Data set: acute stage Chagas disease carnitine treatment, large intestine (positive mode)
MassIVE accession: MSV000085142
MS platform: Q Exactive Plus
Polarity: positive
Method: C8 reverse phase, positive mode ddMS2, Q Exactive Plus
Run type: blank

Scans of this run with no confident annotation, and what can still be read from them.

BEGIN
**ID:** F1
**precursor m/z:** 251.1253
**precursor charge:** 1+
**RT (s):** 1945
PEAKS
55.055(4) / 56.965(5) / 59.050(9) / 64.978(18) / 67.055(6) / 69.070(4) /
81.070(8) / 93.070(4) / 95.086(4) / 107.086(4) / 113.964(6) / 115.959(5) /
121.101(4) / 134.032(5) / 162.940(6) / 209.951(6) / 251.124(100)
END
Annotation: Best ion formula, uncertain: C12H20NaO4+. This spectrum alone may not be enough to confirm it.

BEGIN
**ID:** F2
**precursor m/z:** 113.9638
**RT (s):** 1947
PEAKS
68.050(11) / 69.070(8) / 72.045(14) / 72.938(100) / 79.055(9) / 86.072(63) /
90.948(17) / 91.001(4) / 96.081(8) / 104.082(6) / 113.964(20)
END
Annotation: Probably not a sample metabolite as such: iron adduct ion, FeC2H4NO+. (p = 0.97)

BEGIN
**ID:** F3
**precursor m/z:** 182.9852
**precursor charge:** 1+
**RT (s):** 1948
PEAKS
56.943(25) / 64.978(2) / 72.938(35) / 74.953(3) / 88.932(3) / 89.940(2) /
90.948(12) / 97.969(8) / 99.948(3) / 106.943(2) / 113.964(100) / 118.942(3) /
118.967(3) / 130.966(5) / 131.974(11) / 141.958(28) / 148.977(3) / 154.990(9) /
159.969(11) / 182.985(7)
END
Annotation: Likely inorganic or metal-containing ion. (p = 0.80)

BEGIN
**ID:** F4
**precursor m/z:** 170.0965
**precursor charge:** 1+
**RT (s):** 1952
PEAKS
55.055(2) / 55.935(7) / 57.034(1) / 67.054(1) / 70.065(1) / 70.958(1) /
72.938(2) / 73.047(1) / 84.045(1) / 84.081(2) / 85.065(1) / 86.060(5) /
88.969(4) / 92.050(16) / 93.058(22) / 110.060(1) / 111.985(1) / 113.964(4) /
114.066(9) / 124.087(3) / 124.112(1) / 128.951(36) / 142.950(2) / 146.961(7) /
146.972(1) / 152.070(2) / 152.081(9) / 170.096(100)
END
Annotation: Ion formula C12H12N+; adduct and structure open.

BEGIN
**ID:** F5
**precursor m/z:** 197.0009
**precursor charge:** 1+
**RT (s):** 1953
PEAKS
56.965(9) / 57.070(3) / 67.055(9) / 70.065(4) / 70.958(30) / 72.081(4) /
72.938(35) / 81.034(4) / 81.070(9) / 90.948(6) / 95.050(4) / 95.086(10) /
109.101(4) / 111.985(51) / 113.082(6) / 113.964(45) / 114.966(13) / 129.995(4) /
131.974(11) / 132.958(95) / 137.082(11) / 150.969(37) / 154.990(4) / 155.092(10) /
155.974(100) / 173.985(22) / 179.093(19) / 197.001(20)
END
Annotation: Likely inorganic or metal-containing ion. (p = 0.80)

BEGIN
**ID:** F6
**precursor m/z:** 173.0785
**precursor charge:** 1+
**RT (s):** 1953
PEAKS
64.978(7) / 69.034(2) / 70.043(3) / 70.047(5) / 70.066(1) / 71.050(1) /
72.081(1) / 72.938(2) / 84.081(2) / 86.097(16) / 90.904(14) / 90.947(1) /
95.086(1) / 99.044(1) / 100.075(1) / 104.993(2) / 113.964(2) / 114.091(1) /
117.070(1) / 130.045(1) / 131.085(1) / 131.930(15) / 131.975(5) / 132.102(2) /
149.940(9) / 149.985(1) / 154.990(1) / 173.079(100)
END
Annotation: Small ions: 100.075 C5H10NO+, 99.044 C5H7O2+. No confident formula. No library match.

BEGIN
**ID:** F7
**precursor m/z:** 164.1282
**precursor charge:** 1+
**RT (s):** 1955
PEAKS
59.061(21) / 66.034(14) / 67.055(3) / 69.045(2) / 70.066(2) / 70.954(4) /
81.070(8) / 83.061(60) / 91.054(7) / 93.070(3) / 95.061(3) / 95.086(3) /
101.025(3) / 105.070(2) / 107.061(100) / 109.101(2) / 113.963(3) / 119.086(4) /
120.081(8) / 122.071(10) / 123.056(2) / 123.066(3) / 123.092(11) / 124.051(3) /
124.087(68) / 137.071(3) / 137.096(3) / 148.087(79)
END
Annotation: No confident formula. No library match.

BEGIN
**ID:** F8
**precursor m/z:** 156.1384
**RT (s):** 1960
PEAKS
55.055(2) / 58.066(100) [C3H8N+ loss of C6H10O] / 72.938(26) / 73.938(11) / 83.050(8) [C5H7O+ loss of C4H11N] / 83.073(2) /
90.948(6) / 91.948(3) / 110.097(3) / 113.964(18) / 114.066(6) / 114.966(14) /
128.107(4) [C7H14NO+ loss of C2H4] / 131.974(3) / 132.976(3) / 156.138(19) [C9H18NO+ (precursor)]
END
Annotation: [M+H]+ of C9H17NO, probably Triacetonamine, CC1(C)CC(=O)CC(C)(C)N1. (p = 0.88).
Chance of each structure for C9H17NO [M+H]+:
Triacetonamine, CC1(C)CC(=O)CC(C)(C)N1 0.88
not listed 0.12

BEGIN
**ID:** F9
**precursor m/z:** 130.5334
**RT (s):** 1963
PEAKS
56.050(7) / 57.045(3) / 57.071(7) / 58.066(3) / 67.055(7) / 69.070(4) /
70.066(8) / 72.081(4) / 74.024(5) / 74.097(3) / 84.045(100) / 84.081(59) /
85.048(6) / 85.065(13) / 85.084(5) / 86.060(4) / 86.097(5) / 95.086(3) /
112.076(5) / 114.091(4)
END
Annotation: No confident formula. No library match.

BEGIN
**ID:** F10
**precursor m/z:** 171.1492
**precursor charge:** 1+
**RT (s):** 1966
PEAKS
55.055(20) [C4H7+] / 72.045(90) [C3H6NO+ loss of C6H13N] / 72.938(4) / 83.049(4) [C5H7O+ loss of C4H12N2] / 83.086(24) [C6H11+ loss of C3H8N2O] / 84.045(8) [C4H6NO+ loss of C5H13N] /
84.081(2) / 85.029(4) / 86.060(4) [C4H8NO+ loss of C5H11N] / 88.953(18) / 89.071(82) [C3H9N2O+ loss of C6H10] / 119.018(3) /
126.055(2) / 130.050(6) / 147.969(7) / 153.090(2) / 171.149(100) [C9H19N2O+ (precursor)]
END
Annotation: [M+H]+ of C9H18N2O; best candidate, uncertain: 3-Cyclohexyl-1,1-dimethylurea, CN(C)C(=O)NC1CCCCC1. (p = 0.56).
Chance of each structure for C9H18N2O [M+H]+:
3-Cyclohexyl-1,1-dimethylurea, CN(C)C(=O)NC1CCCCC1 0.56
not listed 0.44

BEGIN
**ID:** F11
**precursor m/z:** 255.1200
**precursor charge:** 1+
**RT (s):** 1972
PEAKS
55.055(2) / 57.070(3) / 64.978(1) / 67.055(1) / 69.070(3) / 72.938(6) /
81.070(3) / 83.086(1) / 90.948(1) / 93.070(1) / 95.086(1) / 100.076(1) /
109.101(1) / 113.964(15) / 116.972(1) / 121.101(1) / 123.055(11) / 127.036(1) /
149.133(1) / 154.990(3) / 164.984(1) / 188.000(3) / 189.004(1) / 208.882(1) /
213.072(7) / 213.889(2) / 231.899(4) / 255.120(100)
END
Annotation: Precursor loses C3H6 to 213.072. Small ions: 123.055 C6H7N2O+, 109.101 C8H13+, 100.076 C5H10NO+, 95.086 C7H11+, 93.070 C7H9+, 83.086 C6H11+, 81.070 C6H9+, 69.070 C5H9+, 57.070 C4H9+. No confident formula. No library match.

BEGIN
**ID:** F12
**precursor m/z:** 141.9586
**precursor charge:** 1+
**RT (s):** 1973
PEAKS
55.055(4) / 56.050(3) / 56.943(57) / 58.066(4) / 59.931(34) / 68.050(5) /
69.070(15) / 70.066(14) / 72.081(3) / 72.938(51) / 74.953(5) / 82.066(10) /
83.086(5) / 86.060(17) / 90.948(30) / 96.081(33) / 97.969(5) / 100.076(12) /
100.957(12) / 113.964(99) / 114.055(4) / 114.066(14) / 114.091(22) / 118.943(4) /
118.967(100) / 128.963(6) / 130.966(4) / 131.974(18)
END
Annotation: Likely inorganic or metal-containing ion. (p = 0.80)

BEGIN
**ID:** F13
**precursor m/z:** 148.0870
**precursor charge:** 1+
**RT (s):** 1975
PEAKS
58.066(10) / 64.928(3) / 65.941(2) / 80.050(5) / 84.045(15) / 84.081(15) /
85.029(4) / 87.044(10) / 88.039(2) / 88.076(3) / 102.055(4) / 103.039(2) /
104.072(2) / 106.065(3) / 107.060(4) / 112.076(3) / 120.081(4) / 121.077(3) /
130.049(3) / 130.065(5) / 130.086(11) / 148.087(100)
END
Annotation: Best ion formula, uncertain: C8H10N3+.

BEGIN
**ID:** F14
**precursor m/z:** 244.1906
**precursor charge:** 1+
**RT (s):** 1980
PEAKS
55.055(7) [C4H7+] / 57.070(23) [C4H9+] / 58.066(9) [C3H8N+] / 62.982(5) / 69.070(6) [C5H9+] / 70.066(6) [C4H8N+] /
71.086(6) [C5H11+] / 72.081(25) [C4H10N+] / 81.070(23) [C6H9+] / 83.086(13) [C6H11+] / 93.070(8) [C7H9+] / 95.086(8) [C7H11+] /
107.085(7) [C8H11+] / 107.967(34) / 112.050(100) / 121.101(8) [C9H13+] / 132.040(6) / 132.101(13) [C6H14NO2+] /
176.065(11) / 177.105(6) / 180.175(10) [C12H22N+ loss of CH2O2 + H2O] / 226.180(94) [C13H24NO2+ loss of H2O]
END
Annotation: Ion formula C13H26NO3+; adduct and structure open. (p = 1.00)

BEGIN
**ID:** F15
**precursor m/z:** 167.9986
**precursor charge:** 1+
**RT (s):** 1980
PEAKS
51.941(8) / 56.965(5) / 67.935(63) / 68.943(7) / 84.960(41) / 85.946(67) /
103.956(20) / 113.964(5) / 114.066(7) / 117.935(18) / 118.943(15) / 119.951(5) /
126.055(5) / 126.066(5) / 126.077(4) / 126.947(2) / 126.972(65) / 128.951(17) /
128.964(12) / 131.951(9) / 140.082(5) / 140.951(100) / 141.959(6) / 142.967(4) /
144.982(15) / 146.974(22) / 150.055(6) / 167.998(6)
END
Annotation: Likely inorganic or metal-containing ion. (p = 0.80)

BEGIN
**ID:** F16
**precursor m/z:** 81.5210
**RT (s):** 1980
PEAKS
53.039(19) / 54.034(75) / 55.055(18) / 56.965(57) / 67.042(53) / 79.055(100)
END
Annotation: No confident formula. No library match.

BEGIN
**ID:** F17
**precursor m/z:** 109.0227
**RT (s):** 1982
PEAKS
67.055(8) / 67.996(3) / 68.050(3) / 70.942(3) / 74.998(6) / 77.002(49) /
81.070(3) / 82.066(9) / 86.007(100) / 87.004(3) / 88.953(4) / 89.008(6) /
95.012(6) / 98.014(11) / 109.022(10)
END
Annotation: No confident formula. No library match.

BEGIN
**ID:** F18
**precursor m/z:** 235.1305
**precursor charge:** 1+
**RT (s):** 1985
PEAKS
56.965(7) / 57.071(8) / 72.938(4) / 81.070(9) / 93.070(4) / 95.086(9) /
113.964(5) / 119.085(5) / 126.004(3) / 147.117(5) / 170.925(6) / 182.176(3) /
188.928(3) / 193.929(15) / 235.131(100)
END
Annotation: Small ions: 95.086 C7H11+, 93.070 C7H9+. No confident formula. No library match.

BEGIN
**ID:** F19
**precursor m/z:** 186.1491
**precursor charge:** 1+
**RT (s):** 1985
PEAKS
56.965(10) / 57.070(11) [C4H9+] / 58.066(48) [C3H8N+] / 59.061(37) / 70.066(22) [C4H8N+] / 72.081(9) [C4H10N+] /
81.070(27) [C6H9+] / 83.061(9) / 84.045(33) [C4H6NO+] / 84.081(21) [C5H10N+] / 84.960(62) / 85.065(44) [C5H9O+] /
86.060(71) [C4H8NO+] / 98.060(11) [C5H8NO+ loss of C5H12O] / 98.987(14) / 107.061(11) / 113.963(28) / 114.956(10) /
116.972(9) / 116.997(9) / 123.117(63) [C9H15+ loss of CH5NO2] / 124.087(92) / 126.055(45) / 130.086(11) [C6H12NO2+ loss of C4H8] /
138.055(20) / 140.143(30) [C9H18N+ loss of CH2O2] / 148.087(22) / 186.148(100) [C10H20NO2+ (precursor)]
END
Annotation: Best ion formula, uncertain: C10H20NO2+. (p = 0.69).
Chance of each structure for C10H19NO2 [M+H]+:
4-hydroxy-2,2,6,6-tetramethylpiperidine-1-carbaldehyde, CC1(C)CC(O)CC(C)(C)N1C=O 0.14
CC(C)=CCCC(C)C(N)C(=O)O (in silico) 0.03
not listed 0.83
